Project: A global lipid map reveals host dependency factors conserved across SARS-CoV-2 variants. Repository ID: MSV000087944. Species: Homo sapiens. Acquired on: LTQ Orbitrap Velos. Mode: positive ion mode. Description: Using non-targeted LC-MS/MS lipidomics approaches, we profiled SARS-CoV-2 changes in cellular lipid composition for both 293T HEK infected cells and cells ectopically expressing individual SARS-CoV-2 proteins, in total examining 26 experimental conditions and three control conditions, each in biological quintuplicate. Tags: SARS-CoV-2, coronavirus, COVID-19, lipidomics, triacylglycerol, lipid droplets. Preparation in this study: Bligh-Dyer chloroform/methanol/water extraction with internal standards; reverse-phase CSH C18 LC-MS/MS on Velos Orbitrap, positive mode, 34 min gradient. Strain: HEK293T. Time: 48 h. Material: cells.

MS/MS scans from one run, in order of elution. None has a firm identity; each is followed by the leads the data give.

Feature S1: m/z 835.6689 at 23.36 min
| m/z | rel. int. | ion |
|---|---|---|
| 652.7200 | 18 |  |
| 776.5949 | 100 | C44H84NNaO6P+ |
| 777.4257 | 39 |  |
Annotation: A weak lead: SM 42:2;O2, C47H93N2O6P, [M+Na]+. Confidence 0.51.

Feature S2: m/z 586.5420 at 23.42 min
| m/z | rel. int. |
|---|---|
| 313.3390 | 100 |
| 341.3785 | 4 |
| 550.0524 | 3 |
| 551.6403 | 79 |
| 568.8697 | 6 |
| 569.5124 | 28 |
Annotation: Ion formula probably C35H72NO5+. A better scan would help confirm this. Much of the strong signal is not assigned to this ion.

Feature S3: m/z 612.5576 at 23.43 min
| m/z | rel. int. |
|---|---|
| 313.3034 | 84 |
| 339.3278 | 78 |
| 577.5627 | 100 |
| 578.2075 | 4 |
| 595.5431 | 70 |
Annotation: Ion formula probably C37H74NO5+. Much of the strong signal is not assigned to this ion.

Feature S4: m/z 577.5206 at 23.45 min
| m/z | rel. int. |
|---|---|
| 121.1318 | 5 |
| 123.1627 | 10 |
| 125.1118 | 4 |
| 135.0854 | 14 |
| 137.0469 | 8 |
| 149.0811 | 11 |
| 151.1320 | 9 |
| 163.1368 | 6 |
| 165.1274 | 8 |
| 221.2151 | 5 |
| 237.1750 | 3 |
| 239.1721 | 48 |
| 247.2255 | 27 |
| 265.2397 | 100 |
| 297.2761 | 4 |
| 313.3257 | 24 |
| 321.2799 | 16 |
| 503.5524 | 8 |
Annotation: Ion formula probably C37H69O4+. Much of the strong signal is not assigned to this ion.

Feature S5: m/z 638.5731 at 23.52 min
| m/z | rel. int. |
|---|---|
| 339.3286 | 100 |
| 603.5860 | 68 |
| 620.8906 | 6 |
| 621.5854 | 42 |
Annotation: The ion is C39H76NO5+. A better scan would help confirm this. Much of the strong signal is not assigned to this ion.

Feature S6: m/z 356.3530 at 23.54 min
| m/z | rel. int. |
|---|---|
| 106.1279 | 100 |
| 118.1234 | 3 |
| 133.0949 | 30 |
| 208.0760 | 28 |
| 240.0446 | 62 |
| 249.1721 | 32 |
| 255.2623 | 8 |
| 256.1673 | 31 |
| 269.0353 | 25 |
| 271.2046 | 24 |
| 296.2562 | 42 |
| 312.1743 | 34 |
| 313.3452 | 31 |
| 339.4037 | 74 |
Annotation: Ion formula probably C22H46NO2+. Much of the strong signal is not assigned to this ion.

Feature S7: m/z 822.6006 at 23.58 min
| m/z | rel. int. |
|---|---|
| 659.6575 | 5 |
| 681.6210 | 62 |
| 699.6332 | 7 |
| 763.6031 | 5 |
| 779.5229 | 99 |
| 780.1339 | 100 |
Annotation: Ion formula probably C45H86NNaO8P+. A better scan would help confirm this. Much of the strong signal is not assigned to this ion.

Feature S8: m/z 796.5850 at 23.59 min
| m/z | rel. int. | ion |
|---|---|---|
| 120.9666 | 53 |  |
| 145.9983 | 5 | C2H6NNaO3P+ |
| 164.0090 | 100 | C2H8NNaO4P+ |
| 184.0741 | 15 |  |
| 441.2397 | 5 | C21H39NaO6P+ |
| 633.5842 | 87 | C41H77O4+ |
| 655.5662 | 79 | C41H76NaO4+ |
| 673.5770 | 3 |  |
| 737.5480 | 3 |  |
| 753.5433 | 19 | C41H79NaO8P+ |
| 796.5804 | 17 | C43H84NNaO8P+ (precursor) |
Annotation: Ion formula probably C43H84NNaO8P+. Class: Glycerophospholipids. Confidence 0.71.

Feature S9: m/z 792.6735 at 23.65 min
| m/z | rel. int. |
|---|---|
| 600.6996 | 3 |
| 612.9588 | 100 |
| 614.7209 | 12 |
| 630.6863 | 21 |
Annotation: The ion is C48H90NO7+. A better scan would help confirm this. Much of the strong signal is not assigned to this ion.

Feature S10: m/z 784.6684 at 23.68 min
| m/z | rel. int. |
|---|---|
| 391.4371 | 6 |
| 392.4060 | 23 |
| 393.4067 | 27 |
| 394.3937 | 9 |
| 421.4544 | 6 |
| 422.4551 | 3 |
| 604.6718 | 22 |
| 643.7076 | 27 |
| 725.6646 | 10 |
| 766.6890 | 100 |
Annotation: Ion formula probably C46H90NO8+. Much of the strong signal is not assigned to this ion.

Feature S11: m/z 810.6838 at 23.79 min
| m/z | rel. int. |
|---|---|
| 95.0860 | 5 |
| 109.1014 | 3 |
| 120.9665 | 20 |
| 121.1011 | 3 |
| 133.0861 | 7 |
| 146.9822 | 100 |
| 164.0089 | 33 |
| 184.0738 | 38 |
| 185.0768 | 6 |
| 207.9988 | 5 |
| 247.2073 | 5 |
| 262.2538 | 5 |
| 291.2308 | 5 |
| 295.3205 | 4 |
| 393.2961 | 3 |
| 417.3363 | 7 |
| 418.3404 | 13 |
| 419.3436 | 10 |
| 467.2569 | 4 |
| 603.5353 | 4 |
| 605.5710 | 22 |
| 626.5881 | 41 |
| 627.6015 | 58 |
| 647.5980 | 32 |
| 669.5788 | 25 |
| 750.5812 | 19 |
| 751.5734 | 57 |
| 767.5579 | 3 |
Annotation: By mass alone: 133.0861 C6H13O3+, 95.0860 C7H11+. No confident formula. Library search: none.

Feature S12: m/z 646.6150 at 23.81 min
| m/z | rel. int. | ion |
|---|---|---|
| 188.2234 | 3 |  |
| 206.9115 | 3 |  |
| 250.2536 | 13 | C17H32N+ |
| 257.9684 | 3 |  |
| 262.2538 | 100 | C18H32N+ |
| 264.2727 | 7 |  |
| 280.2634 | 20 | C18H34NO+ |
| 312.2086 | 3 |  |
| 465.3035 | 4 |  |
| 488.0127 | 4 |  |
| 513.0656 | 3 |  |
| 517.7560 | 3 |  |
| 613.5078 | 3 |  |
Annotation: Ion C42H80NO3+, likely [M+H]+ of C42H79NO3; structure open. A better scan would help confirm this. Confidence 0.88.

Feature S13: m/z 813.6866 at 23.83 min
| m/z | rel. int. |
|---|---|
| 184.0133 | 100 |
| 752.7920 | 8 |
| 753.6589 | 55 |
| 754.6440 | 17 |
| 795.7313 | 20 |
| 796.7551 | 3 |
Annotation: Ion C47H94N2O6P+, likely [M+H]+ of C47H93N2O6P; structure open. Class: Sphingolipids. A better scan would help confirm this. Confidence 0.80.

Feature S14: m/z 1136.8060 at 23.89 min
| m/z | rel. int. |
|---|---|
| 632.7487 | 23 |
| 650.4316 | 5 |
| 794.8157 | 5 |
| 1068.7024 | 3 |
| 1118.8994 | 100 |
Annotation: Ion formula probably C60H114NO18+. A better scan would help confirm this. Much of the strong signal is not assigned to this ion.

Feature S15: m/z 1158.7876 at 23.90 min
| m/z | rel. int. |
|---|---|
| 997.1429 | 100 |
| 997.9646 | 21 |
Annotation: Ion formula probably C60H113NNaO18+. Another ion of the same compound would help confirm this. Much of the strong signal is not assigned to this ion.

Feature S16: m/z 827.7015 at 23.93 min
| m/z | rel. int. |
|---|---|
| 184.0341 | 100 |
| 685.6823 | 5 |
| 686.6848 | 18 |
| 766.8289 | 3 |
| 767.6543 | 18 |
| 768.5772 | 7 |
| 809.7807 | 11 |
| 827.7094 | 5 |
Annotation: Ion formula probably C48H96N2O6P+. A better scan would help confirm this. Much of the strong signal is not assigned to this ion.

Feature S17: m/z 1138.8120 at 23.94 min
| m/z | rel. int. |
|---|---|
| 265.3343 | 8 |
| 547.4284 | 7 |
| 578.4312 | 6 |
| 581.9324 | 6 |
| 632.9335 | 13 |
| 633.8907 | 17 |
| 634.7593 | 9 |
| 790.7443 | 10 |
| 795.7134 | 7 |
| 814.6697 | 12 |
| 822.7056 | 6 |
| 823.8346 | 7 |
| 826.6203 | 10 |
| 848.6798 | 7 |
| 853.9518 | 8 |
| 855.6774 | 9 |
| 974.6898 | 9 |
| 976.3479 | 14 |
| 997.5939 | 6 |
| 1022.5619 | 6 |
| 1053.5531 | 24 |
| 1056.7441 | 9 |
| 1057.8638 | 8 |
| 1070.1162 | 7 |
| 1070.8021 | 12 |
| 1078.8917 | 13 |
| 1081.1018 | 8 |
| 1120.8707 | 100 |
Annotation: Ion formula probably C60H114NO18+. What was isolated is the M+2 isotope of that ion.

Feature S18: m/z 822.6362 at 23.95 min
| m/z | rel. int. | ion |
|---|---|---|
| 95.0859 | 5 | C7H11+ |
| 97.0651 | 4 |  |
| 97.1015 | 4 |  |
| 109.1016 | 4 |  |
| 121.1016 | 4 | C9H13+ |
| 135.1174 | 4 | C10H15+ |
| 146.9824 | 100 | C2H5NaO4P+ |
| 164.0089 | 5 | C2H8NNaO4P+ |
| 184.0741 | 8 |  |
| 279.2694 | 9 | C19H35O+ |
| 307.3007 | 13 | C21H39O+ |
| 335.3321 | 8 | C23H43O+ |
| 617.5891 | 19 | C41H77O3+ |
| 639.5707 | 17 | C41H76NaO3+ |
| 659.6003 | 3 |  |
| 681.5818 | 5 |  |
| 763.5639 | 89 | C43H81NaO7P+ |
| 822.6409 | 13 | C46H90NNaO7P+ (precursor) |
Annotation: Ion C46H90NNaO7P+, likely [M+Na]+ of C46H90NO7P; structure open. Class: Glycerophospholipids. Confidence 0.74.

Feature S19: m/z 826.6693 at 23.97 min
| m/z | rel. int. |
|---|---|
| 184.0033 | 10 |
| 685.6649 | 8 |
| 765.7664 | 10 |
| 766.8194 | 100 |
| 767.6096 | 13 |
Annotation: Ion formula probably C48H93NO7P+. A better scan would help confirm this. Much of the strong signal is not assigned to this ion.
